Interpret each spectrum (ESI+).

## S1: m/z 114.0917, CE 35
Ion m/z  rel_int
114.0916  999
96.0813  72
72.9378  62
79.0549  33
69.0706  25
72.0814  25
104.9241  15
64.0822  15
[M+H]+ of C6H11NO; best candidate, uncertain: Caprolactam, OC1=NCCCCC1. Estimated probability 0.51. The spectrum may be mixed. Observed at 936 s.
Annotated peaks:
- 69.0706 = C5H9+
- 72.0814 = C4H10N+
- 79.0549 = C6H7+
- 96.0813 = C6H10N+
- 114.0916 = C6H12NO+ (precursor)
Structure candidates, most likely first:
- Caprolactam, OC1=NCCCCC1 as [M+H]+ 51%
- Aminocaproic acid, NCCCCCC(=O)O as [M+H-H2O]+ 6%
- none of these 43%

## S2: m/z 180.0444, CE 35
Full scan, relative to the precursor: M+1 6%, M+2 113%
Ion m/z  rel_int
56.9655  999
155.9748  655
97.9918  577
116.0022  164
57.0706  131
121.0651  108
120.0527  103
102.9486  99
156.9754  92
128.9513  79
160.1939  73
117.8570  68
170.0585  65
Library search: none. Formula: undetermined. Observed at 937 s.

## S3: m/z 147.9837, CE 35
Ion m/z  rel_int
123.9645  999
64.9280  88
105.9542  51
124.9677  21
Likely inorganic or metal-containing ion. Estimated probability 0.80. Observed at 931 s.

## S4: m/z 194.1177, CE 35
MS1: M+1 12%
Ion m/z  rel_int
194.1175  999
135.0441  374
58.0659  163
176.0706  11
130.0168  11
[M]+ of C11H16NO2; best candidate, uncertain: (4-carboxyphenyl)methyl-trimethylazanium, C[N+](C)(C)Cc1ccc(C(=O)O)cc1. Estimated probability 0.57. Observed at 942 s.
Annotated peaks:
- 58.0659 = C3H8N+
- 135.0441 = C8H7O2+
- 194.1175 = C11H16NO2+ (precursor)
Structure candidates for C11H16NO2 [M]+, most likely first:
- (4-carboxyphenyl)methyl-trimethylazanium, C[N+](C)(C)Cc1ccc(C(=O)O)cc1 57%
- (3-carboxyphenyl)methyl-trimethylazanium, C[N+](C)(C)Cc1cccc(C(=O)O)c1 6%
- none of these 37%

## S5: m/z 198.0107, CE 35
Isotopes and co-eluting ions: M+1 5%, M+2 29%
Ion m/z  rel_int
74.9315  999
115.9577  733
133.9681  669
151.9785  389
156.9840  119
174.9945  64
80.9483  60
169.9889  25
Likely inorganic or metal-containing ion. Estimated probability 0.80. Observed at 934 s.

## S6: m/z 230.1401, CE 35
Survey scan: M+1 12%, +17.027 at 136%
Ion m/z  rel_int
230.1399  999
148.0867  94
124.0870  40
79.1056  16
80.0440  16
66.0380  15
Ion formula probably C12H16N5+. Estimated probability 0.88. Observed at 936 s.
Annotated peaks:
- 124.0870 = C6H10N3+
- 148.0867 = C8H10N3+
- 230.1399 = C12H16N5+ (precursor)

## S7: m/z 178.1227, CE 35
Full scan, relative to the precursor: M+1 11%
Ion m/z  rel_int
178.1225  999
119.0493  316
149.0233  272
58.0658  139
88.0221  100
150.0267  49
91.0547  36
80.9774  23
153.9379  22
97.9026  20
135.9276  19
Ion C11H16NO+, likely [M]+ of C11H16NO; structure open. Estimated probability 0.88. Observed at 944 s.
Annotated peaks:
- 58.0658 = C3H8N+
- 91.0547 = C7H7+
- 119.0493 = C8H7O+
- 178.1225 = C11H16NO+ (precursor)
Structure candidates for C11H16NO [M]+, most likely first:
- (2-formylphenyl)methyl-trimethylazanium, C[N+](C)(C)Cc1ccccc1C=O 30%
- (3-formylphenyl)methyl-trimethylazanium, C[N+](C)(C)Cc1cccc(C=O)c1 25%
- trimethyl(phenacyl)azanium, C[N+](C)(C)CC(=O)c1ccccc1 9%
- none of these 36%

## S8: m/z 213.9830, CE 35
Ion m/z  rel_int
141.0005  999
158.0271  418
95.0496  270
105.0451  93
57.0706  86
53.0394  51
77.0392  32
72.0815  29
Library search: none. Formula: undetermined. The spectrum may be mixed. Observed at 935 s.

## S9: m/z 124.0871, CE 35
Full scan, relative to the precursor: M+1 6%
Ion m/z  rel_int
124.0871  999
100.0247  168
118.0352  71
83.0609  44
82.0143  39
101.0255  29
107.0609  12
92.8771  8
Ion C6H10N3+, likely [M+H]+ of C6H9N3; structure open. Observed at 939 s.

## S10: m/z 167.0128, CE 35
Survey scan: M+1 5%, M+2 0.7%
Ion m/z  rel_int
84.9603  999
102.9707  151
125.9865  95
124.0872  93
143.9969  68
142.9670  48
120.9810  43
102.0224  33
Likely inorganic or metal-containing ion. Estimated probability 0.80. Observed at 935 s.

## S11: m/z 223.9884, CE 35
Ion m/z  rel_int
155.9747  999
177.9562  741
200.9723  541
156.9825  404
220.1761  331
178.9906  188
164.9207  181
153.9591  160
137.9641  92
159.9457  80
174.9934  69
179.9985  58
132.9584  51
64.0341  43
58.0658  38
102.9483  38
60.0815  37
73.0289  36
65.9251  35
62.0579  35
Likely inorganic or metal-containing ion. Estimated probability 0.80. Observed at 944 s.

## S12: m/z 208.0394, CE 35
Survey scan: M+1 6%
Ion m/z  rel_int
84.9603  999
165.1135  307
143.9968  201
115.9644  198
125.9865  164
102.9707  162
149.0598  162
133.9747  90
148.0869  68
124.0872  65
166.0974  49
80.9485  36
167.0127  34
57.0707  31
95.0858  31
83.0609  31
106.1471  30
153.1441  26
Reads as calcium adduct ion (CaC7H10N3O2+). A better scan would help confirm this. Estimated probability 0.79. Observed at 942 s.

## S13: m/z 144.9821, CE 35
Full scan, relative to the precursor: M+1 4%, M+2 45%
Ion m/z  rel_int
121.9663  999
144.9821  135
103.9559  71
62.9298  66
Likely inorganic or metal-containing ion. Estimated probability 0.80. Observed at 941 s.

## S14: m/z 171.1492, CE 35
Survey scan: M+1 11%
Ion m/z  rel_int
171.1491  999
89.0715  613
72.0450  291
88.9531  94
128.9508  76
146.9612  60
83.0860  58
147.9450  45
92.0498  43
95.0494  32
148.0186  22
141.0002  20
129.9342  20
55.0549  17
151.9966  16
[M+H]+ of C9H18N2O; best candidate, uncertain: 3-Cyclohexyl-1,1-dimethylurea, CN(C)C(=O)NC1CCCCC1. Estimated probability 0.64. Observed at 938 s.
Annotated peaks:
- 72.0450 = C3H6NO+
- 83.0860 = C6H11+
- 89.0715 = C3H9N2O+
- 92.0498 = C6H6N+
- 171.1491 = C9H19N2O+ (precursor)
Structure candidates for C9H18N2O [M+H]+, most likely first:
- 3-Cyclohexyl-1,1-dimethylurea, CN(C)C(=O)NC1CCCCC1 64%
- none of these 36%

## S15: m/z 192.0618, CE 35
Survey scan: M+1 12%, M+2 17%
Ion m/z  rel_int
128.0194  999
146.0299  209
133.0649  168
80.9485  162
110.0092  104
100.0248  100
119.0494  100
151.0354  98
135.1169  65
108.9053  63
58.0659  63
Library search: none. Formula: undetermined. Observed at 943 s.

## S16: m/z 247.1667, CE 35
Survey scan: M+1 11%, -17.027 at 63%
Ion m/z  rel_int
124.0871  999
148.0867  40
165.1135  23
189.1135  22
Ion formula probably C12H19N6+. Estimated probability 0.74. Observed at 944 s.
Annotated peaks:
- 124.0871 = C6H10N3+
- 148.0867 = C8H10N3+

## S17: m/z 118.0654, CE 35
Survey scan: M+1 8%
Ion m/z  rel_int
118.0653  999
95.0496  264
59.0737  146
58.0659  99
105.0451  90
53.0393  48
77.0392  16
Ion formula probably C8H8N+. Observed at 938 s.

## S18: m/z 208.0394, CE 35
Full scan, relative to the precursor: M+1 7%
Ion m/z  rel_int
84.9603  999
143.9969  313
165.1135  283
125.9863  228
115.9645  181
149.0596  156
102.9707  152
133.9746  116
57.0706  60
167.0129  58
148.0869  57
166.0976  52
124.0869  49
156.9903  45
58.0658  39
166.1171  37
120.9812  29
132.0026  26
Reads as calcium adduct ion (CaC7H10N3O2+). Estimated probability 0.80. Observed at 932 s.

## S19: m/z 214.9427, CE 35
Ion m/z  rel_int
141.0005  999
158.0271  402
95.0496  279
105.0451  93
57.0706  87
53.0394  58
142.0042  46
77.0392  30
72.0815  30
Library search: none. Formula: undetermined. The spectrum may be mixed. Observed at 935 s.

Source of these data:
Instrument: Thermo Q Exactive HF hybrid Orbitrap
Sample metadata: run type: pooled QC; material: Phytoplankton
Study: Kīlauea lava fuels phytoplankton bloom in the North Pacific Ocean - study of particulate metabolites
